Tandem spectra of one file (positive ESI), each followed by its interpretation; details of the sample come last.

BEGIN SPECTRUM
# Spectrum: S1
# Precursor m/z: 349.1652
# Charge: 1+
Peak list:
55.0178 97 [C3H3O+]
79.0546 227 [C6H7+]
81.0695 90 [C6H9+]
93.0703 118 [C7H9+]
95.0490 137 [C6H7O+]
105.0702 598 [C8H9+]
123.0783 104
133.0646 999 [C9H9O+]
155.0840 148
211.1109 111 [C15H15O+]
END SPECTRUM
Best ion formula, uncertain: C19H25O6+. Retention time: 340 s.

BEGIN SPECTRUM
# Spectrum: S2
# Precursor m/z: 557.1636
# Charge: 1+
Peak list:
96.0779 61
114.0901 49
125.0244 62
249.1408 47
335.0682 65
335.1812 65
343.1505 104 [C18H24NaO5+]
387.1418 398 [C19H24NaO7+]
491.1622 79
557.1620 999 [C26H30NaO12+ precursor]
END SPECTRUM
Best ion formula, uncertain: C26H30NaO12+. Retention time: 340 s.

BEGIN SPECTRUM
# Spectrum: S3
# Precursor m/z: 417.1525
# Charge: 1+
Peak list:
81.0701 543 [C6H9+]
95.0828 465
119.0833 224
133.0632 999 [C7H10NaO+]
133.0900 39
151.0384 591 [C8H7O3+]
247.1260 280
250.2384 144
334.9920 670
335.0386 40
END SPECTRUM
Best ion formula, uncertain: C20H26NaO8+. Another ion of the same compound would help confirm this. Retention time: 343 s.

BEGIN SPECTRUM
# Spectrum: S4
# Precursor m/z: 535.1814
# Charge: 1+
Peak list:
69.0700 117 [C5H9+]
121.0271 37
132.1003 85
135.0423 42
147.0406 87
153.0185 999 [C7H5O4+]
179.1079 76
217.1205 42
255.1384 50 [C17H19O2+]
309.0202 41
END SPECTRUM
Best ion formula, uncertain: C26H31O12+. Retention time: 343 s.

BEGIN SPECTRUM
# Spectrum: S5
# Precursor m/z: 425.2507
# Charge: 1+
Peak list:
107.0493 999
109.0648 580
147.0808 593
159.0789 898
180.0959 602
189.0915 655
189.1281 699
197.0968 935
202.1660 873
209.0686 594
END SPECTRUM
Low-mass fragments fit 109.0648 C7H9O+, 107.0493 C7H7O+. No confident formula. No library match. Retention time: 343 s.

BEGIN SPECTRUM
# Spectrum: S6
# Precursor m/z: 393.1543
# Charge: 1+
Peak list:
107.0484 999 [C7H7O+]
114.0902 659
142.0761 609
144.0570 758 [C10H8O+•]
149.0610 613
153.0525 639
159.0442 595 [C10H7O2+]
185.0964 921 [C13H13O+]
199.1118 745 [C14H15O+]
209.0944 831
END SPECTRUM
Best ion formula, uncertain: C20H25O8+. Retention time: 346 s.

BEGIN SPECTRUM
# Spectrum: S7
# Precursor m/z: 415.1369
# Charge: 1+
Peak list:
123.9210 164
144.0403 274
157.0049 155
171.0796 999 [C12H11O+]
195.1028 177
355.1857 269
355.2111 95
357.1723 207
371.1457 91 [C19H24NaO6+ (loss of CO2)]
415.1345 253 [C20H24NaO8+ precursor]
END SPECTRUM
Best ion formula, uncertain: C20H24NaO8+. Another ion of the same compound would help confirm this. Retention time: 347 s.

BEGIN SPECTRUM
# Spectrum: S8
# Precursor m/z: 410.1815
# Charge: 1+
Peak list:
69.0702 385 [C5H9+]
81.0697 570 [C6H9+]
135.0451 458
159.1159 676 [C12H15+]
177.0553 397 [C10H9O3+]
178.0929 399
185.0960 999 [C13H13O+]
195.0723 392
198.0672 367 [C13H10O2+•]
237.0891 633
END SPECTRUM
Best ion formula, uncertain: C20H28NO8+. Retention time: 347 s.

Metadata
Source: Austrobuxus carunculatus
Preparation in this study: Fruit extracted with ethyl acetate; Agilent 6540 Q-TOF LC-MS/MS, DDA, positive ionisation.
Method: Agilent 6540 Q-TOF, DDA, positive mode
Material: fruit
Extract: ethyl acetate
Title: Austrobuxus carunculatus submission
